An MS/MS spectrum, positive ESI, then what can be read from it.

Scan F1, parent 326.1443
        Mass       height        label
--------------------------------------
     81.0338        0.448     C5H5O+
     85.0286        1.000    C4H5O2+
     97.0285        0.323    C5H5O2+
    137.0459        0.317
    145.0497        0.312    C6H9O4+
    158.0813        0.516  C7H12NO3+
    176.0918        0.382  C7H14NO4+
    290.0695        0.578
    290.1225        0.793 C12H20NO7+ loss of 2 H2O
    308.1340        0.489 C12H22NO8+ loss of H2O
Interpretation: Tentative composition C12H24NO9+. Retention 21 s.

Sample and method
Species: Mus musculus
Instrument: Q Exactive
Strain: C57BL/6N
Method: C18 UHPLC, Q Exactive, positive mode
Material: feces
Study: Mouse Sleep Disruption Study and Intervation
